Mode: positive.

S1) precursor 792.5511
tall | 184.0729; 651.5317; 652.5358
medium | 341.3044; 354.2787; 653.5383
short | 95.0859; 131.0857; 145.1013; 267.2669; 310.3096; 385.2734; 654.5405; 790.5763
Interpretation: Composition C45H79NO8P+; not identified further. RT 10.1 min.

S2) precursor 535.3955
tall | 535.3943 [precursor]
medium | 243.1603 [C13H23O4+]; 271.1914 [C15H27O4+]; 397.3252 [C22H46NaO4+ (C8H10O2 lost)]; 425.3611
short | 282.2832; 285.2068 [C16H29O4+]; 336.7986; 369.2907; 381.7978
Interpretation: Best ion formula, uncertain: C30H56NaO6+. RT 11.0 min.

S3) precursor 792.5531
tall | 184.0726 [C5H15NO4P+]; 651.5317
medium | 652.5352; 790.5698
short | 86.0966; 95.0869; 124.9992; 146.9823; 185.0755; 341.3026; 354.2786; 385.2707; 387.2889; 653.5380
Interpretation: Best ion formula, uncertain: C45H79NO8P+. This scan alone may not settle the call. RT 10.3 min.

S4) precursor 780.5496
tall | 146.9822; 575.5019; 597.4866; 721.4758 [C39H71NaO8P+ (C3H9N lost)]; 780.5497 [precursor]
medium | 86.0984; 184.0728; 576.5076; 598.4899; 722.4807; 723.4901 [C39H73NaO8P+ (C3H7N lost)]
short | 164.9951; 465.2412; 599.4900
Interpretation: Tentatively the lipid PC 34:2 (C42H80NO8P, [M+Na]+). RT 13.1 min.

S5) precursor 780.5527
tall | 146.9827; 575.5046; 597.4837; 721.4763 [C39H71NaO8P+ (C3H9N lost)]; 780.5515 [precursor]
medium | 184.0723; 465.2354 [C23H39NaO6P+]; 576.5103; 598.4850; 599.4880; 722.4816; 723.4847
short | 86.0968; 441.2353
Interpretation: Tentatively the lipid PC 34:2 (C42H80NO8P, [M+Na]+). RT 13.0 min.

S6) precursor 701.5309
tall | 701.5286 [precursor]
medium | 293.2077; 319.2241; 419.2757; 613.4800; 699.5118
short | 294.2097; 321.2426; 383.3200; 409.3308; 530.3813; 585.4476 [C35H62NaO5+ (C6H12O2 lost)]; 615.4888 [C37H68NaO5+ (C4H6O2 lost)]; 698.9368
Interpretation: Best ion formula, uncertain: C41H74NaO7+. RT 11.7 min.

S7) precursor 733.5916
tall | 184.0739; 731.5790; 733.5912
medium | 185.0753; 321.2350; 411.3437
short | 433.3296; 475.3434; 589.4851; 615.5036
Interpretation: Tentative formulas, best first: C40H81N2O9+ (score 0.09, explains 94%). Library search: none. RT 12.9 min.

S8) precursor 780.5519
tall | 146.9822 [C4H4O4P+]; 184.0740; 575.5041 [C37H67O4+]; 597.4855; 721.4775 [C41H70O8P+ (C3H9N lost)]; 780.5518 [precursor]
medium | 86.0976 [C5H12N+]; 164.9930 [C4H6O5P+]; 576.5087; 598.4903; 599.4930; 722.4822; 723.4847
short | 465.2391 [C25H38O6P+]
Interpretation: Tentatively the lipid PC 36:5 (C44H78NO8P, [M+H]+). RT 13.1 min.

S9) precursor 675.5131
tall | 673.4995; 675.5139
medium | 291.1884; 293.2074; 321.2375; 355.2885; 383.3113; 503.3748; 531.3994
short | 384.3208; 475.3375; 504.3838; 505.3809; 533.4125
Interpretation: Best ion formula, uncertain: C39H72NaO7+. This scan alone may not settle the call. RT 11.5 min.

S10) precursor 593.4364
tall | 439.3772; 593.4362 [precursor]
medium | 155.0685; 243.1607 [C13H23O4+]; 337.1915; 365.2259 [C19H34NaO5+]; 440.3845; 461.3616 [C27H50NaO4+ (C6H12O3 lost)]; 462.3662; 591.4156
short | 127.1110 [C8H15O+]; 355.2810
Interpretation: Best ion formula, uncertain: C33H62NaO7+. RT 10.9 min.

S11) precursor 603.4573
tall | 603.4583 [precursor]
medium | 127.1132 [C8H15O+]; 299.2179; 321.2032; 409.3368; 437.3604; 465.3913
short | 282.2779; 300.2325; 327.2560 [C19H35O4+]; 438.3652; 459.3422 [C27H48NaO4+ (C8H16O2 lost)]; 460.3445; 487.3754 [C29H52NaO4+ (C6H12O2 lost)]
Interpretation: Best ion formula, uncertain: C35H64NaO6+. RT 11.7 min.

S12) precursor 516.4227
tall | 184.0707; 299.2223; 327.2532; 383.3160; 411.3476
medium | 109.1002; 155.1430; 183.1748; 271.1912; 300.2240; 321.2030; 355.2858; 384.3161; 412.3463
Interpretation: Tentative formulas, best first: C29H58NO6+ (score 0.73, explains 74%). If C29H58NO6+: fragment formulas: 412.3463 C24H46NO4+, 411.3476 C25H47O4+, 383.3160 C23H43O4+, 355.2858 C21H39O4+, 327.2532 C19H35O4+, 299.2223 C17H31O4+, 271.1912 C15H27O4+, 183.1748 C12H23O+, 155.1430 C10H19O+, 109.1002 C8H13+. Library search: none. RT 10.8 min.

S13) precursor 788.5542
tall | 146.9823; 184.0735; 729.4839 [C41H71NaO7P+ (C3H9N lost)]; 730.4844; 788.5565 [precursor]
medium | 164.0086; 279.2694 [C19H35O+]; 583.5118; 605.4895; 606.4888; 627.5366; 649.5153; 731.4968 [C41H73NaO7P+ (C3H7N lost)]; 785.6251
Interpretation: Best ion formula, uncertain: C44H80NNaO7P+. Likely class: Glycerophospholipids. RT 13.1 min.

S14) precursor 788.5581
tall | 146.9823; 184.0737; 729.4832 [C41H71NaO7P+ (C3H9N lost)]; 730.4860; 788.5565 [precursor]
medium | 86.0979 [C5H12N+]; 164.0081 [C2H8NNaO4P+]; 279.2678; 583.5082; 601.5194; 605.4913; 606.4935; 649.5168; 731.4872
Interpretation: Best ion formula, uncertain: C44H80NNaO7P+. Likely class: Glycerophospholipids. RT 13.2 min.

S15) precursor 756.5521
tall | 184.0730 [C5H15NO4P+]
medium | 146.9815; 185.0758; 571.4660 [C37H63O4+ (C5H16NO4P lost)]; 695.4586; 754.5338; 756.5455 [precursor]
short | 86.0972; 124.9990; 549.4880 [C35H65O4+]; 550.4827; 572.4759; 696.4634; 703.4713
Interpretation: Likely formula C42H78NO8P ([M+H]+, ion C42H79NO8P+). RT 10.5 min.

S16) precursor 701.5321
tall | 701.5303 [precursor]
medium | 293.2086; 319.2278 [C20H31O3+]; 699.4540; 699.5143
short | 184.0715; 317.2138 [C20H29O3+]; 383.3162; 409.3271; 419.2771; 473.3265 [C27H46NaO5+]; 585.4451 [C35H62NaO5+ (C6H12O2 lost)]; 613.4830
Interpretation: Best ion formula, uncertain: C41H74NaO7+. This scan alone may not settle the call. RT 11.6 min.

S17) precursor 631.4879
tall | 631.4900 [precursor]
medium | 327.2526; 349.2329; 437.3633; 493.4240
short | 99.0791 [C6H11O+]; 155.1438 [C10H19O+]; 328.2555; 350.2379; 438.3619; 459.3421 [C27H48NaO4+ (C10H20O2 lost)]; 487.3812; 494.4230; 515.4025 [C31H56NaO4+ (C6H12O2 lost)]
Interpretation: Best ion formula, uncertain: C37H68NaO6+. RT 12.4 min.

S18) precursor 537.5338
tall | 282.2784 [C18H36NO+]
medium | 281.2953 [C18H37N2+]; 283.2823; 299.3047 [C18H39N2O+]
short | 254.2498; 284.2824; 300.3079; 310.3104; 537.5355 [precursor]
Interpretation: [M+H]+ of C34H68N2O2; a weak lead is N-[2-(hexadecanoylamino)ethyl]hexadecanamide, CCCCCCCCCCCCCCCC(=O)NCCNC(=O)CCCCCCCCCCCCCCC or something close to it. RT 11.9 min.
Structure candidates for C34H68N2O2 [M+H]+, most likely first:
N-[2-(hexadecanoylamino)ethyl]hexadecanamide, CCCCCCCCCCCCCCCC(=O)NCCNC(=O)CCCCCCCCCCCCCCC, p=68%
other, p=32%

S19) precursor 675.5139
tall | 675.5164 [precursor]
medium | 155.1445 [C10H19O+]; 293.2065 [C16H30NaO3+]; 321.2387; 383.3160; 503.3727 [C29H52NaO5+ (C10H20O2 lost)]; 673.5005
short | 295.2249; 323.2565; 355.2855; 405.3005; 505.3832; 531.4000 [C31H56NaO5+ (C8H16O2 lost)]; 560.4464
Interpretation: Best ion formula, uncertain: C39H72NaO7+. This scan alone may not settle the call. RT 11.5 min.

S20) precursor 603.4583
tall | 603.4583 [precursor]
medium | 155.1425 [C10H19O+]; 299.2214; 321.2031; 409.3283; 493.4236; 515.4059
short | 95.0869 [C7H11+]; 265.2514; 300.2240; 322.2075; 410.3341; 431.3123 [C25H44NaO4+ (C10H20O2 lost)]; 494.4181
Interpretation: Best ion formula, uncertain: C35H64NaO6+. RT 11.9 min.

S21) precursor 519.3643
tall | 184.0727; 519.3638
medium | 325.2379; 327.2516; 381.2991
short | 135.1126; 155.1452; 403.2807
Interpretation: Tentative formulas, best first: C31H51O6+ (score 0.43, explains 84%). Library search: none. RT 10.4 min.

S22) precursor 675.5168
tall | 675.5148 [precursor]
medium | 293.2101; 321.2409; 355.2830; 673.5012
short | 155.1426 [C10H19O+]; 291.1890; 322.2455; 383.3131; 503.3627; 504.3716; 505.3764; 531.3998 [C31H56NaO5+ (C8H16O2 lost)]; 559.4388 [C33H60NaO5+ (C6H12O2 lost)]
Interpretation: Best ion formula, uncertain: C39H72NaO7+. This scan alone may not settle the call. RT 11.6 min.

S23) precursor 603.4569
tall | 603.4583 [precursor]
medium | 127.1133 [C8H15O+]; 299.2228 [C17H31O4+]; 321.1995 [C17H30NaO4+]; 409.3249 [C23H46NaO4+ (C12H18O2 lost)]; 437.3567; 465.3914
short | 300.2272; 327.2553 [C19H35O4+]; 431.3129 [C25H44NaO4+ (C10H20O2 lost)]; 459.3424 [C27H48NaO4+ (C8H16O2 lost)]; 460.3463; 466.3877; 487.3770 [C29H52NaO4+ (C6H12O2 lost)]
Interpretation: Best ion formula, uncertain: C35H64NaO6+. RT 11.7 min.

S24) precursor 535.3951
tall | 535.3948 [precursor]
medium | 155.1448; 271.1845 [C13H28NaO4+]; 282.2771; 299.3068; 327.2556 [C19H35O4+]; 369.2966; 391.2722; 397.3270; 425.3596; 533.4169
short | 99.0797 [C6H11O+]; 123.0434 [C7H7O2+]; 123.1153
Interpretation: Composition C30H56NaO6+; not identified further. Likely class: Glycerolipids. This scan alone may not settle the call. RT 11.0 min.

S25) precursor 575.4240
tall | 575.4290 [precursor]
medium | 99.0820 [C6H11O+]; 293.1744; 299.2213; 381.3047; 383.3103 [C21H44NaO4+ (C12H16O2 lost)]; 409.3246 [C23H46NaO4+ (C10H14O2 lost)]; 437.3697 [C29H50NaO+ (C4H10O5 lost)]; 459.3439 [C27H48NaO4+ (C6H12O2 lost)]
short | 321.2025
Interpretation: Best ion formula, uncertain: C33H60NaO6+. RT 11.3 min.

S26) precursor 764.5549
tall | 341.3046 [C21H41O3+]; 627.5329; 628.5361
medium | 184.0728; 330.2787
short | 95.0866; 119.0857; 133.1014; 203.1794 [C15H23+]; 267.2676; 342.3080; 361.2716; 395.3151; 703.4642
Interpretation: Tentatively the lipid HexCer 36:2;O3 (C42H79NO9, [M+Na]+). This ion alone may not settle the call. RT 10.6 min.

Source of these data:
Source given for the study: food metagenome
Mass spectrometer: maXis
Preparation in this study: Ethanol extraction of food samples; C18 reversed-phase UHPLC, Bruker maXis Impact QTOF, positive-mode data-dependent LC-MS/MS.
Extract: ethanol
Food description: herbed goat cheese
Material: Cheese_goat_soft_not_bloomy
Method: C18 RP-UHPLC, positive mode LC-MS/MS, Bruker maXis Impact
Project: GFOP - Food - Plate22 grain complex
